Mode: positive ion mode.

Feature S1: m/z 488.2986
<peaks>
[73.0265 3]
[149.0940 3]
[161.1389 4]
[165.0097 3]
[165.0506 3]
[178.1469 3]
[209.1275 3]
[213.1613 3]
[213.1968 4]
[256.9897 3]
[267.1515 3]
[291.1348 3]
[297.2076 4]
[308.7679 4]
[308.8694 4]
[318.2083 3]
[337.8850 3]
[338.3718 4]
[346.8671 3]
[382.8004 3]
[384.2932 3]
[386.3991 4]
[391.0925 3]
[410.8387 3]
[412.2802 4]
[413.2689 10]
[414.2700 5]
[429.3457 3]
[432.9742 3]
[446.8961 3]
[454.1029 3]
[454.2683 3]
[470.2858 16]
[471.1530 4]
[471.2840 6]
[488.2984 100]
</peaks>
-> [M+Na]+ of C26H43NO6; a weak lead is glycocholic acid, CC(CCC(=O)NCC(=O)O)C1CCC2C3C(O)CC4CC(O)CCC4(C)C3CC(O)C12C or something close to it. Retention time: 5.2 min.

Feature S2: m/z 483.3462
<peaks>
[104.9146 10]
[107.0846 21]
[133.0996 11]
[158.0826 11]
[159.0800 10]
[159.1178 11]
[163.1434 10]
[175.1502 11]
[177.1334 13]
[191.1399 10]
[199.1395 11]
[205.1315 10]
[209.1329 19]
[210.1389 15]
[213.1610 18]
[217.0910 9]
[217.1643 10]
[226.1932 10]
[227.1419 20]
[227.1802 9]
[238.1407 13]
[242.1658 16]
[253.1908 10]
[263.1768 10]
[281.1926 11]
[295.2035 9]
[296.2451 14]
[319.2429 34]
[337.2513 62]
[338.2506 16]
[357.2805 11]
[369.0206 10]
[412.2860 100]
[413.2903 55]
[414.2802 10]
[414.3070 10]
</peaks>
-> [M+NH4]+ of C26H43NO6; a weak lead is glycocholic acid, CC(CCC(=O)NCC(=O)O)C1CCC2C3C(O)CC4CC(O)CCC4(C)C3CC(O)C12C or something close to it. Retention time: 5.2 min.
Structure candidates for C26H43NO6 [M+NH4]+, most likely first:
CC(CCC(=O)NCC(=O)O)C1CCC2C3CC(O)C4CC(O)CCC4(C)C3CC(O)C12C, p=9%
glycocholic acid, CC(CCC(=O)NCC(=O)O)C1CCC2C3C(O)CC4CC(O)CCC4(C)C3CC(O)C12C, p=6%
CC(CCC(=O)NCC(=O)O)C1CCC2C3CC(O)C4C(O)CCCC4(C)C3CC(O)C12C, p=4%
other, p=81%
Fragment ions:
107.0846: C8H11+
133.0996: C10H13+
158.0826: C7H12NO3+
159.0800: C11H11O+
159.1178: C12H15+
163.1434: C7H19N2O2+
175.1502: C13H19+
191.1399: C8H19N2O3+
209.1329: C16H17+
213.1610: C11H21N2O2+
227.1419: C16H19O+
227.1802: C17H23+
253.1908: C14H25N2O2+
281.1926: C13H29O6+
295.2035: C16H27N2O3+
319.2429: C24H31+
357.2805: C24H37O2+
412.2860: C26H38NO3+ (loss of H9NO3)
413.2903: C23H41O6+ (loss of C3H6N2)
414.2802: C22H40NO6+ (loss of C4H7N)

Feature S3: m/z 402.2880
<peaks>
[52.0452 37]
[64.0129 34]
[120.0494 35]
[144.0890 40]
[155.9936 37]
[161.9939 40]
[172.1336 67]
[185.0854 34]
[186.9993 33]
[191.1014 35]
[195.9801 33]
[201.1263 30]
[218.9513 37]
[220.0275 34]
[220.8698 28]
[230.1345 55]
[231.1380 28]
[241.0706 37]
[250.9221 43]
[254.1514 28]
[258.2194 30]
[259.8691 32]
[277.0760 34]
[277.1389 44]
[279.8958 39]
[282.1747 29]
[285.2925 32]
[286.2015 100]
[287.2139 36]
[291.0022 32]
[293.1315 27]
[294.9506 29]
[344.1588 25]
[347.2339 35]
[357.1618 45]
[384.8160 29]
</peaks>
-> Best ion formula, uncertain: C21H40NO6+. This scan alone may not settle the call. Much of the strong signal is not assigned to this ion. Retention time: 6.0 min.

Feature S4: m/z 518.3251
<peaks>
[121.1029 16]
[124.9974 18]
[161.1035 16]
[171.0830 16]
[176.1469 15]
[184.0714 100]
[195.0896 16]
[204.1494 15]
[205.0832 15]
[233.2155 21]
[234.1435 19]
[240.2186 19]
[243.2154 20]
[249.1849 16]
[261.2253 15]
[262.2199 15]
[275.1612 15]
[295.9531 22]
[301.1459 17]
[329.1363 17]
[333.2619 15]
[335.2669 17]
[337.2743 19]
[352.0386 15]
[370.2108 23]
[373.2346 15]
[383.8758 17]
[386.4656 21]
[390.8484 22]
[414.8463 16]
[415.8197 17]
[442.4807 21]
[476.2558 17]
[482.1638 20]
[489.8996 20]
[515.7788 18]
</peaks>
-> Best ion formula, uncertain: C26H49NO7P+. Much of the strong signal is not assigned to this ion. Retention time: 6.3 min.

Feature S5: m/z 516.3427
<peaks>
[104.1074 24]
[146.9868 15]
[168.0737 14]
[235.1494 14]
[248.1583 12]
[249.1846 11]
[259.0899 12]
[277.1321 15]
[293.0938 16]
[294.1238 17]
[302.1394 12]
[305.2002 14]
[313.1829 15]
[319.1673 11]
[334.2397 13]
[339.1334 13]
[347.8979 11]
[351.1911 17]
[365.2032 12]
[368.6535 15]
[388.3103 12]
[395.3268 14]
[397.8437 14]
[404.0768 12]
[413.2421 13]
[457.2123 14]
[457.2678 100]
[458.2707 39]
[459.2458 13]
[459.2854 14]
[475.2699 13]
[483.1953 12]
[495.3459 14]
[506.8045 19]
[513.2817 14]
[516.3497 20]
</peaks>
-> Best ion formula, uncertain: C25H52NNaO6P+. Retention time: 7.1 min.
Structure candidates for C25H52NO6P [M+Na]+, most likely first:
CCCCCCCCCCCCCCCCCC1OCC(OP(=O)([O-])OCC[N+](C)(C)C)O1, p=20%
CCCCCCCCCCCCCCCCC(COP(=O)([O-])OCC[N+](C)(C)C)OC(C)=O, p=9%
other, p=71%
Fragment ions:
104.1074: C5H14NO+
235.1494: C18H19+
365.2032: C15H35NaO6P+
395.3268: C21H48O4P+
413.2421: C20H39NaO5P+
457.2678: C22H43NaO6P+ (loss of C3H9N)
459.2854: C22H45NaO6P+ (loss of C3H7N)

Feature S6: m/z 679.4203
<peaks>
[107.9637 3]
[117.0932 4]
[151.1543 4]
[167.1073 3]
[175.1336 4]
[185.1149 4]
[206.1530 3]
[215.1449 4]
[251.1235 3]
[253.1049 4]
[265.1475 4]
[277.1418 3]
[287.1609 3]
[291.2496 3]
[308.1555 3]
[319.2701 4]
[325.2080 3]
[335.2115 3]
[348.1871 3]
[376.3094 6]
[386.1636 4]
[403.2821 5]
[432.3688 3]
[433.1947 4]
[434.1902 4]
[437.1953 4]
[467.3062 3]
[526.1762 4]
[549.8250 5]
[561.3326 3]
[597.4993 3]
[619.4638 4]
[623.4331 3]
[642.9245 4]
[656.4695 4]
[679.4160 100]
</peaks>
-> [M+Na]+ of C39H60O8; best candidate, uncertain: CC(C)(C)c1cc(CCC(=O)OCC(CO)(CO)COC(=O)CCc2cc(C(C)(C)C)c(O)c(C(C)(C)C)c2)cc(C(C)(C)C)c1O. This ion alone may not settle the call. Retention time: 8.2 min.
Fragment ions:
167.1073: C10H15O2+
175.1336: C9H19O3+
185.1149: C8H18NaO3+
215.1449: C15H19O+
251.1235: C12H20NaO4+
291.2496: C16H35O4+
433.1947: C25H30NaO5+
437.1953: C24H30NaO6+
679.4160: precursor

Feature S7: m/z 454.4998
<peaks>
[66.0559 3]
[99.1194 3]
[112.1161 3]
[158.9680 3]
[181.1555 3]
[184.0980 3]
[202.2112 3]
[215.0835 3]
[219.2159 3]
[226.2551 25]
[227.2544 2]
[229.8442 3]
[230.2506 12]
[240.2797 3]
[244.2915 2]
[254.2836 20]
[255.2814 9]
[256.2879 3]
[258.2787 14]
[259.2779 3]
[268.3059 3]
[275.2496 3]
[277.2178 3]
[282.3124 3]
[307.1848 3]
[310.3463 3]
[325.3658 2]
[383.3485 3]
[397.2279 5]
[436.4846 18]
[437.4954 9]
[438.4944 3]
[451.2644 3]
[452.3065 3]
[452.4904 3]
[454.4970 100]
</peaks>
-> Best ion formula, uncertain: C30H64NO+. Retention time: 11.6 min.
Fragment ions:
226.2551: C15H32N+
254.2836: C17H36N+
258.2787: C16H36NO+
282.3124: C19H40N+
310.3463: C21H44N+
436.4846: C30H62N+ (loss of H2O)

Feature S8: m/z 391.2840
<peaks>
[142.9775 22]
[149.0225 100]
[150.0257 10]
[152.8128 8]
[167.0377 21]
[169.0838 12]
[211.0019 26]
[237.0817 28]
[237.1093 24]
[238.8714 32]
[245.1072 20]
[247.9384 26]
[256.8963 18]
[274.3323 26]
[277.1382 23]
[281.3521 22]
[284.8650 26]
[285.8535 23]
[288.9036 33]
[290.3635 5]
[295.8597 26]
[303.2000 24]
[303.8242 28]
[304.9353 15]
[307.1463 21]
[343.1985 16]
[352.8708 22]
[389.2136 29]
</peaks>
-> Best ion formula, uncertain: C24H39O4+. Much of the strong signal is not assigned to this ion. Retention time: 13.7 min.

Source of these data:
Listed for the study as a whole: Acropora, Porites
Mass spectrometer: maXis
Study design: Coral holobionts on remote reef islands were sampled along transects across the interface with competing algae or other corals. Samples A to E run from coral, through the interaction zone, into the competitor. The study tests how self versus non-self interactions change the coral metabolome.
Run details: transect sample: A; extract: 70% methanol; setting: Flint island; method: maXis qTOF positive mode; material: coral or algae tissue disc
Dataset: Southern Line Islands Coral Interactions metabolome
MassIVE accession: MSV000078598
